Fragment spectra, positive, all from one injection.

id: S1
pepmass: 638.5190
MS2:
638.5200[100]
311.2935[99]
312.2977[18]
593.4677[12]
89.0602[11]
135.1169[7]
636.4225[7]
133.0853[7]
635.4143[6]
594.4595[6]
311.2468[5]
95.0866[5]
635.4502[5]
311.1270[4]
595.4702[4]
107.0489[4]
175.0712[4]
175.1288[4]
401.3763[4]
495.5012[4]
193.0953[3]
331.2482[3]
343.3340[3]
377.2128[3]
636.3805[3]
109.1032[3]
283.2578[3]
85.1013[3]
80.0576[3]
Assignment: Best ion formula, uncertain: C34H72NO9+. RT = 381 s.
Assigned peaks: 135.1169 = C10H15+; 311.2935 = C20H39O2+; 638.5200 = precursor

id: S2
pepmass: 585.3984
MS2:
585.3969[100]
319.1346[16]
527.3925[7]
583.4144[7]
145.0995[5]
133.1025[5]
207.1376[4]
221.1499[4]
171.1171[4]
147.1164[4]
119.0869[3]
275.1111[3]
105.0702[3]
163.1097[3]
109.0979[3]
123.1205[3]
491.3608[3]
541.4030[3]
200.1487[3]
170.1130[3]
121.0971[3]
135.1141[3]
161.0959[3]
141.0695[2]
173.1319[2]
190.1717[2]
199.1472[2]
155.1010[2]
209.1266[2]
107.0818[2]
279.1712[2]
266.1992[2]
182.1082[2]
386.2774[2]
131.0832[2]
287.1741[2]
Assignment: Likely formula C30H58O9 ([M+Na]+, ion C30H58NaO9+). This scan alone may not settle the call. RT = 383 s.
Ranked candidates for C30H58O9 [M+Na]+: CCCCCCCCCCCCCCCCCC(=O)OCCOCCOCCOCCOCCOCC(=O)O, p=0.49; something else, p=0.51
Assigned peaks: 105.0702 = C8H9+; 141.0695 = C11H9+; 147.1164 = C11H15+; 161.0959 = C11H13O+; 163.1097 = C9H16NaO+; 171.1171 = C13H15+; 173.1319 = C13H17+; 182.1082 = C14H14+•; 190.1717 = C14H22+•; 199.1472 = C15H19+; 207.1376 = C13H19O2+; 221.1499 = C12H22NaO2+; 275.1111 = C12H19O7+; 319.1346 = C12H24NaO8+; 585.3969 = precursor

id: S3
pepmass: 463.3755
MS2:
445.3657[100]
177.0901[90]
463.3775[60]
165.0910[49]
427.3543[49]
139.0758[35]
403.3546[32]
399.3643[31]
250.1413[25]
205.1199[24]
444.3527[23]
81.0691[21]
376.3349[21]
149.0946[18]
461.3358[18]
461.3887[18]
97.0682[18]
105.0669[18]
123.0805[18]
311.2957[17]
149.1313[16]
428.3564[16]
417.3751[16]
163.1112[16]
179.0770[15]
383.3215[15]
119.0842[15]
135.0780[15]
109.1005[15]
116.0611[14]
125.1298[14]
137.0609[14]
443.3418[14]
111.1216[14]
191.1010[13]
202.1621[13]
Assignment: Losses from the precursor: H2O to 445.3657, 2 H2O to 427.3543, C2H4O2 to 403.3546. By mass alone: 165.0910 C10H13O2+, 163.1112 C11H15O+, 123.0805 C8H11O+, 109.1005 C8H13+. Candidate ion formulas, none certain: C27H52NaO4+, score 0.08. RT = 384 s

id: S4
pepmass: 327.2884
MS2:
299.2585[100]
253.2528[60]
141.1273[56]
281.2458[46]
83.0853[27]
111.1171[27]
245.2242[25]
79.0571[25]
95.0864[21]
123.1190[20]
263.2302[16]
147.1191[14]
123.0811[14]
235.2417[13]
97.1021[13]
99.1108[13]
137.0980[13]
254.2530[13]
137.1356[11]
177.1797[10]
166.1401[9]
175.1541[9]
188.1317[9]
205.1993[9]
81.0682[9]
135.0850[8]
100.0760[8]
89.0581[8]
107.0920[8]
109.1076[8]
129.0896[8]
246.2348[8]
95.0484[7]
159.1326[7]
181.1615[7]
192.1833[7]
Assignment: Best ion formula, uncertain: C20H39O3+. RT = 386 s.
Assigned peaks: 83.0853 = C6H11+; 95.0484 = C6H7O+; 111.1171 = C8H15+; 123.0811 = C8H11O+; 141.1273 = C9H17O+; 235.2417 = C17H31+ loss of C3H8O3; 253.2528 = C17H33O+ loss of C3H6O2; 299.2585 = C18H35O3+ loss of C2H4

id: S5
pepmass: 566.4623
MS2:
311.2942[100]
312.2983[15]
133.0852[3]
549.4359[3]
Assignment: Likely CCCCCCCCCCCCCCCCCC(=O)OCCOCCOCCOCCOCCOCCO or a close isomer (C30H60O8, [M+NH4]+). Class: Fatty Acyls. RT = 386 s.
Ranked candidates for C30H60O8 [M+NH4]+: CCCCCCCCCCCCCCCCCC(=O)OCCOCCOCCOCCOCCOCCO, p=0.72; something else, p=0.28
Assigned peaks: 311.2942 = C20H39O2+

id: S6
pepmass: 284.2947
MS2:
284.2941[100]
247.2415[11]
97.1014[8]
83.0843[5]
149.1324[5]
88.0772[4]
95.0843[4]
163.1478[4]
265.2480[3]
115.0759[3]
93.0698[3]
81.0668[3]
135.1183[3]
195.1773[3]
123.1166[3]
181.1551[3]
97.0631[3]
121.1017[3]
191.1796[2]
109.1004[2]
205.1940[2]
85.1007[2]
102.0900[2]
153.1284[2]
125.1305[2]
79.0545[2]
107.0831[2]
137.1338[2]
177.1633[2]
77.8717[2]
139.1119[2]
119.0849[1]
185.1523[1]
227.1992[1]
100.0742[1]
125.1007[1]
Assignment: Best ion formula, uncertain: C18H38NO+. RT = 392 s

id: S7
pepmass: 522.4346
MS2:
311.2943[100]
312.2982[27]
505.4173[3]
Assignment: Composition C28H60NO7+; not identified further. Some main peaks are unassigned, so the spectrum may be mixed. RT = 392 s

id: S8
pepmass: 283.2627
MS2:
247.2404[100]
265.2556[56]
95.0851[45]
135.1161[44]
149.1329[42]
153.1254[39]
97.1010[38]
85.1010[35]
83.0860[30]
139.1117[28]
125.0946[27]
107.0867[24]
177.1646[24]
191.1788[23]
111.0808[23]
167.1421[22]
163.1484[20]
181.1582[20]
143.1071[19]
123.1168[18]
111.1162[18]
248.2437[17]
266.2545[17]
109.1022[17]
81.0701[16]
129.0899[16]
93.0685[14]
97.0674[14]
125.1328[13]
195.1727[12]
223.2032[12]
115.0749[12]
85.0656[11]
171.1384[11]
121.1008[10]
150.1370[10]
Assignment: Composition C18H35O2+; not identified further. May be an in-source fragment. RT = 396 s.
Assigned peaks: 81.0701 = C6H9+; 83.0860 = C6H11+; 85.0656 = C5H9O+; 85.1010 = C6H13+; 95.0851 = C7H11+; 97.1010 = C7H13+; 111.0808 = C7H11O+; 111.1162 = C8H15+; 115.0749 = C6H11O2+; 121.1008 = C9H13+; 123.1168 = C9H15+; 125.1328 = C9H17+; 129.0899 = C7H13O2+; 135.1161 = C10H15+; 139.1117 = C9H15O+; 143.1071 = C8H15O2+; 149.1329 = C11H17+; 167.1421 = C11H19O+; 171.1384 = C10H19O2+; 181.1582 = C12H21O+

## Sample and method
Organism or sample type: Homo sapiens
MS platform: maXis
Extract: 90% ethanol
Material: feces (swab extract)
Title: AMG 500 09202016
Keywords: Fecal, American Gut, Vegetarian, Carnivore
MassIVE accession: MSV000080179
